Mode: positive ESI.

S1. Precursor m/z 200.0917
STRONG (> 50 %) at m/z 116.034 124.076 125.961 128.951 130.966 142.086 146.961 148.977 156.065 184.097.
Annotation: Ion C9H14NO4+, likely [M+H]+ of C9H13NO4; structure open. Observed at 7.1 min.
Peak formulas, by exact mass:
- 116.034: C4H6NO3+
- 124.076: C7H10NO+
- 142.086: C7H12NO2+
- 156.065: C7H10NO3+

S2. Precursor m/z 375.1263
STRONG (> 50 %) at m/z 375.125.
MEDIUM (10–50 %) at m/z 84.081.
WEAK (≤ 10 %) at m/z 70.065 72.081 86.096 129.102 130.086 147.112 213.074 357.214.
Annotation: Precursor loses C6H10O5 to 213.074. Low-mass fragments fit 147.112 C6H15N2O2+, 130.086 C6H12NO2+, 129.102 C6H13N2O+, 86.096 C5H12N+, 84.081 C5H10N+, 72.081 C4H10N+, 70.065 C4H8N+. Possible markers: 86.096 (leucine or isoleucine immonium), 84.081 (lysine or pipecolate immonium), 70.065 (proline immonium). Formula: undetermined. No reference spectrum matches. Observed at 7.3 min.

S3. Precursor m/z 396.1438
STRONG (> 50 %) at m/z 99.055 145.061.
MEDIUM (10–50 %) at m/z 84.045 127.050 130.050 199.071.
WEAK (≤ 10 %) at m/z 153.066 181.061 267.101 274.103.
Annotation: Low-mass fragments fit 153.066 C7H9N2O2+, 145.061 C5H9N2O3+, 130.050 C5H8NO3+, 127.050 C5H7N2O2+, 99.055 C4H7N2O+, 84.045 C4H6NO+. Ranked ion formulas (unconfirmed): C14H26N3O8S+ 0.31. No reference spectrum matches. Observed at 2.3 min.

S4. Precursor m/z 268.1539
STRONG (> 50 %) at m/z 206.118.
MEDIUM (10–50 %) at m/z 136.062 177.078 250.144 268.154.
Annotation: Tentative composition C14H22NO4+. Observed at 6.0 min.
Peak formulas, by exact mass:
- 177.078: C10H11NO2+•
- 206.118: C12H16NO2+
- 250.144: C14H20NO3+
- 268.154: C14H22NO4+ precursor

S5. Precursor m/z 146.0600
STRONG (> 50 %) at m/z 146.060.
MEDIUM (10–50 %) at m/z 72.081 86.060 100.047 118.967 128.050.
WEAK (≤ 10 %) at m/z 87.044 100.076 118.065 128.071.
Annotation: Tentative composition C9H8NO+. Observed at 3.2 min.

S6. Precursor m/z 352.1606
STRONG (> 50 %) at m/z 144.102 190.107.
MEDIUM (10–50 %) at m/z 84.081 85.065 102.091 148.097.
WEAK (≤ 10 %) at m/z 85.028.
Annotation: Precursor loses C6H10O5 to 190.107. Ranked ion formulas (unconfirmed): C14H26NO9+ 0.72; C15H30NO4S2+ 0.23. Under C14H26NO9+: peaks explained: 190.107 C8H16NO4+, 85.065 C5H9O+, 85.028 C4H5O2+. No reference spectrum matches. Observed at 7.2 min.

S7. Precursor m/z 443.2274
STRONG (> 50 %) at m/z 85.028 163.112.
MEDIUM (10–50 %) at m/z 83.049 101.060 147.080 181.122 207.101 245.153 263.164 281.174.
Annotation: Precursor loses C6H10O5 to 281.174, C6H12O6 to 263.164. Low-mass fragments fit 163.112 C11H15O+, 101.060 C5H9O2+, 85.028 C4H5O2+, 83.049 C5H7O+. Formula: undetermined. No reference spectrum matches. Observed at 7.9 min.

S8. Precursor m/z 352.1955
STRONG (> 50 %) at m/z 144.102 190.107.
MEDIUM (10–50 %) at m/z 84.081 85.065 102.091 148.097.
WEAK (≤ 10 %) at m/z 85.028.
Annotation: Tentative composition C15H30NO8+. Observed at 6.6 min.
Peak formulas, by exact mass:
- 84.081: C5H10N+
- 85.028: C4H5O2+
- 85.065: C5H9O+
- 102.091: C5H12NO+
- 144.102: C7H14NO2+
- 148.097: C6H14NO3+
- 190.107: C8H16NO4+

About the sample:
Source: Solanum lycopersicum
Acquired on: Q Exactive
Study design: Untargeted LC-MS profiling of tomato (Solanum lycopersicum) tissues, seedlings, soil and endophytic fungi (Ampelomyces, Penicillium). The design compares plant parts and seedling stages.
Run details: extract: methanol-water (1:1); time: 3 days post planting; method: Scherzo column, positive ESI, Q Exactive; material: Seedling
Project: Tomato Endophyte Positive Mode
Tags: Tomato, Endophyte
